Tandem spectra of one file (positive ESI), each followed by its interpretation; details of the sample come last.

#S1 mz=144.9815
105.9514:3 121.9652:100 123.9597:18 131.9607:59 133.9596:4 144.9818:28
Reads as inorganic or metal-containing ion. Confidence 0.80. It comes off at 586 s.

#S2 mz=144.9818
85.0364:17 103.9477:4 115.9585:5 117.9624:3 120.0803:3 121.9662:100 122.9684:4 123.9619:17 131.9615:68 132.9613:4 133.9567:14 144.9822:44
Reads as inorganic or metal-containing ion. Confidence 0.80. It comes off at 587 s.

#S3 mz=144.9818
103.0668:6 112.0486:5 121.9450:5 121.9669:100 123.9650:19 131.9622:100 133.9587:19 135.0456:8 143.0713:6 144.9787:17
Reads as inorganic or metal-containing ion. Confidence 0.80. It comes off at 588 s.

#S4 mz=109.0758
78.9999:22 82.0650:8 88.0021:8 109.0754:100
Ion C6H9N2+, likely [M+H]+ of C6H8N2; structure open. It comes off at 592 s.

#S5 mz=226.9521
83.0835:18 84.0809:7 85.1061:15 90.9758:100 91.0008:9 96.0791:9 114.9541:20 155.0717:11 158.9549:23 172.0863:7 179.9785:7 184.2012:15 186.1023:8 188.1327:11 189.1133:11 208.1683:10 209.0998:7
Likely salt cluster ion: C3H3O6Na4+. This scan alone may not settle the call. Confidence 0.95. It comes off at 595 s.

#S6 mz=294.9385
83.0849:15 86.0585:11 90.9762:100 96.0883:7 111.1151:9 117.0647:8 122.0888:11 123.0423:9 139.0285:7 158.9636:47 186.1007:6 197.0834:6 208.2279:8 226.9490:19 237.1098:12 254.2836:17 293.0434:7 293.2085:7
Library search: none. No formula scored well. Fragments with one fitting formula: 83.0849 C6H11+. It comes off at 596 s.

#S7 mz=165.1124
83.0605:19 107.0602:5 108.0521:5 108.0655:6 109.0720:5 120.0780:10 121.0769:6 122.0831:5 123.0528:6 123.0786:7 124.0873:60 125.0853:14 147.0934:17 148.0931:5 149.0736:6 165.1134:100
Composition C8H13N4+; not identified further. This scan alone may not settle the call. Confidence 0.93. It comes off at 596 s.
Peak assignments: m/z 165.1134 C8H13N4+ (precursor) | m/z 124.0873 C6H10N3+ (loss of C2H3N) | m/z 123.0786 C6H9N3+• | m/z 121.0769 C7H9N2+ (loss of CH4N2) | m/z 107.0602 C6H7N2+ (loss of C2H6N2) | m/z 83.0605 C4H7N2+ (loss of C4H6N2)

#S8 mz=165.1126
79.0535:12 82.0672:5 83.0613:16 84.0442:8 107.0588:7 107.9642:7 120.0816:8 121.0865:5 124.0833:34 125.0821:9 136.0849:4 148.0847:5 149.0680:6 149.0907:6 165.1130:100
Composition C8H13N4+; not identified further. This scan alone may not settle the call. It comes off at 597 s.

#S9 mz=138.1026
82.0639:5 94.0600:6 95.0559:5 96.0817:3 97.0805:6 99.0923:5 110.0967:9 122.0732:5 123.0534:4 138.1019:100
Ion C7H12N3+, likely [M+H]+ of C7H11N3; structure open. It comes off at 599 s.

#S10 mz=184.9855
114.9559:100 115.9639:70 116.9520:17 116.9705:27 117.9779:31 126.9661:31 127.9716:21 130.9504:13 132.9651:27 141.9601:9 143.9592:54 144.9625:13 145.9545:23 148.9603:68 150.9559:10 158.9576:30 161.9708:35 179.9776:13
Reads as inorganic or metal-containing ion. Confidence 0.80. It comes off at 601 s.

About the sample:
Study organism: Homo sapiens
Acquired on: maXis
Study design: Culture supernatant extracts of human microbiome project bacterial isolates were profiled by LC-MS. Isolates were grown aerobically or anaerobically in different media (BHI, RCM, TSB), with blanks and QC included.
Material: culture supernatant
Setting: aerobic
Medium: reinforced clostridial medium
Method: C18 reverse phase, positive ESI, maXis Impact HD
Extract: SPE, 100% methanol elution
Strain: Paenibacillus barengoltzii CC33 002B
Title: HMP cultures full set
Keywords: bacteria, cultures, gut
MassIVE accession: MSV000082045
